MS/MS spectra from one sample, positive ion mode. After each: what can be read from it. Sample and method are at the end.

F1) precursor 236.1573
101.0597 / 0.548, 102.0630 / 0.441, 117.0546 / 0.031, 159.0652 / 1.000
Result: No confident match or formula. Observed at 311 s.

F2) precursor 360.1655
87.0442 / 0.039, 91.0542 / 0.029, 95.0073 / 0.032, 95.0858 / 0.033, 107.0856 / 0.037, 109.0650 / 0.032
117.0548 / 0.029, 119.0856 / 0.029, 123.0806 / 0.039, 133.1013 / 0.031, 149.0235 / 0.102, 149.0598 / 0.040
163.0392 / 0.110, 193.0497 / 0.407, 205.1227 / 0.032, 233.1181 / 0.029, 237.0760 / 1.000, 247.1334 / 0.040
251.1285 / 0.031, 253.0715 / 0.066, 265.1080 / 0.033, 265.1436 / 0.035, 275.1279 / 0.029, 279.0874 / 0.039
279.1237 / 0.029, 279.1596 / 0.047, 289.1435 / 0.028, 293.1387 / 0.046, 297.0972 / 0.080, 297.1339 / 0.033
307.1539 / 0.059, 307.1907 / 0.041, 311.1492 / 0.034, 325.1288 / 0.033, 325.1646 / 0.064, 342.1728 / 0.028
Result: Fragments: 297.0972 C14H17O7+, 193.0497 C10H9O4+, 163.0392 C9H7O3+, 149.0235 C8H5O3+. Ion formula probably C16H26NO8+. Some main peaks are unassigned, so the spectrum may be mixed. Observed at 397 s.

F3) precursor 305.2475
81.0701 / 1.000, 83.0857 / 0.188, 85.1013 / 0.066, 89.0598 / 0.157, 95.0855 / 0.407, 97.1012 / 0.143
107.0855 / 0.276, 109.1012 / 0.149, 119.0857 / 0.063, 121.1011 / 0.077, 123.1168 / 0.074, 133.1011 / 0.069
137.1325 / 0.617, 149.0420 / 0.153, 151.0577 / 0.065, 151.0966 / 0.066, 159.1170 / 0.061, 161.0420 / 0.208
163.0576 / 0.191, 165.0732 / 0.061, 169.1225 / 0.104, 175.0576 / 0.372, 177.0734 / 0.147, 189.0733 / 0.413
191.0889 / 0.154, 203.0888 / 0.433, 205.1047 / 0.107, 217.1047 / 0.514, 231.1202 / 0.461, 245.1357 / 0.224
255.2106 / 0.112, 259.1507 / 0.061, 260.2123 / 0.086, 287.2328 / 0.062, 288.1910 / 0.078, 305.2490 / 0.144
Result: Fragment formulas: 137.1325 C10H17+, 107.0855 C8H11+, 95.0855 C7H11+, 81.0701 C6H9+. Ion C20H33O2+, likely [M+H]+ of C20H32O2; structure open. Observed at 639 s.

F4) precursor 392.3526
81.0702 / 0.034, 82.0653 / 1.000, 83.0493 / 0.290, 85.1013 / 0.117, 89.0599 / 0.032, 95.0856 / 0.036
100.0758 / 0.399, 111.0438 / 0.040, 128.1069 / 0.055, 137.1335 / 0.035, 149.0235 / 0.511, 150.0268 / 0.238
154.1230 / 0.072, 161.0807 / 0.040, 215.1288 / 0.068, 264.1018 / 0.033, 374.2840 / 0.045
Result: Ion formula probably C25H46NO2+. This scan alone may not settle the call. Estimated probability 0.70. Observed at 724 s.

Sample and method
Source given for the study: environmental samples
MS platform: Q Exactive
Study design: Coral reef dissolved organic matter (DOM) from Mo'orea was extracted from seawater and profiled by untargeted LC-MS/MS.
Setting: coral reef, Mo'orea
Material: seawater DOM (PPL extract)
Method: Q Exactive LC-MS/MS, PPL extract
Project: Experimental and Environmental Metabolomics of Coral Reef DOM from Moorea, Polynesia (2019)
